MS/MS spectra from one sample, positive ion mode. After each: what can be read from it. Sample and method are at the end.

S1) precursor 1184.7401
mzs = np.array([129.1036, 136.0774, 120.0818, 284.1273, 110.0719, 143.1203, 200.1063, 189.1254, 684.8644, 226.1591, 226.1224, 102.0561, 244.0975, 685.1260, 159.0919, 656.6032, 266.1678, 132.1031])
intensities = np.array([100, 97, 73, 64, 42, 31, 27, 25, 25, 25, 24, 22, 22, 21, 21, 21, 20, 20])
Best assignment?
By mass alone: 102.0561 C4H8NO2+. Elutes at 398 s.

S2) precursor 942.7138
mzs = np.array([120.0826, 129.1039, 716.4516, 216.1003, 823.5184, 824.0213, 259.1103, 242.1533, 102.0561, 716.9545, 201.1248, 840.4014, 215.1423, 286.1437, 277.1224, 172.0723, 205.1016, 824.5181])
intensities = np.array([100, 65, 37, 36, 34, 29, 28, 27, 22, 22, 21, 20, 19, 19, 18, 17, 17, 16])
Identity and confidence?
By mass alone: 102.0561 C4H8NO2+. Elutes at 397 s.

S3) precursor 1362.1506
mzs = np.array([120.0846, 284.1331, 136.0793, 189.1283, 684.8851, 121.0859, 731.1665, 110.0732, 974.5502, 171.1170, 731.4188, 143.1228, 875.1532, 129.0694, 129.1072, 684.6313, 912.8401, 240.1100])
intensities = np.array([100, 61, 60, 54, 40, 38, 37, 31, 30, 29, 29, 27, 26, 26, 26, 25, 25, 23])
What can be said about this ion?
By mass alone: 171.1170 C13H15+, 129.0694 C10H9+. Elutes at 399 s.

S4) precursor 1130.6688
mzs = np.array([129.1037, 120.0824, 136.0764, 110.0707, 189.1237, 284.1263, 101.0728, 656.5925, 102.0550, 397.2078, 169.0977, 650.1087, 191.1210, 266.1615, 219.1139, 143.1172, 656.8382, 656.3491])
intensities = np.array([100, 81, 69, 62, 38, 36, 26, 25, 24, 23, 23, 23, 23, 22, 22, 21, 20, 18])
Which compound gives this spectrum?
By mass alone: 136.0764 C8H10NO+, 102.0550 C4H8NO2+. Elutes at 396 s.

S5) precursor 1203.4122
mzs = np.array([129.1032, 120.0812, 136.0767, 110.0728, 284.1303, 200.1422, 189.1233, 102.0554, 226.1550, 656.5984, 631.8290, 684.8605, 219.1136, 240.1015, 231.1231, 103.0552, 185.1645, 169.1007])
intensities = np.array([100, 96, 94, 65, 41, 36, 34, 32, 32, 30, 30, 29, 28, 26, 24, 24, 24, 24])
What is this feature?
By mass alone: 169.1007 C13H13+, 136.0767 C8H10NO+, 103.0552 C8H7+, 102.0554 C4H8NO2+. Elutes at 396 s.

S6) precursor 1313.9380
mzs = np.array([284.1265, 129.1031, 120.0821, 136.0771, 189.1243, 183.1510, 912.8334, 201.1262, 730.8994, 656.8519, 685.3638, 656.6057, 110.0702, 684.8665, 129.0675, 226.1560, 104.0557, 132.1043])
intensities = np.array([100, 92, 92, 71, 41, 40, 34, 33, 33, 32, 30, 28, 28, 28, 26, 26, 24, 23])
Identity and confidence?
Unassigned. Elutes at 395 s.

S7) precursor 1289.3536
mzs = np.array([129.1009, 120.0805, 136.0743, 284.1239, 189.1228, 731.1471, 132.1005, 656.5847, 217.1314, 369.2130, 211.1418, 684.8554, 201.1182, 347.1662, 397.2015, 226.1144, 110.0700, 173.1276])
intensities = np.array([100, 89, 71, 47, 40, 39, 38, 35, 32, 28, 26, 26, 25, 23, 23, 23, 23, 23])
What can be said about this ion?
Unknown. Elutes at 395 s.

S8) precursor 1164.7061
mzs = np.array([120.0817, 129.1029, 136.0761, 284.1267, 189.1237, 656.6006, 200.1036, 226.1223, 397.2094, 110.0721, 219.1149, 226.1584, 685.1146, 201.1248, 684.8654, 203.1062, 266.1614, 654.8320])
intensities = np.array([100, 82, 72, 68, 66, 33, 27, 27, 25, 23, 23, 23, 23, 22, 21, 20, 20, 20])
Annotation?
Unassigned. Elutes at 396 s.

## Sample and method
Source: Homo sapiens
Mass spectrometer: maXis
Method: aqueous extract, maXis
Material: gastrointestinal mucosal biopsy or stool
Data set: Human dataset
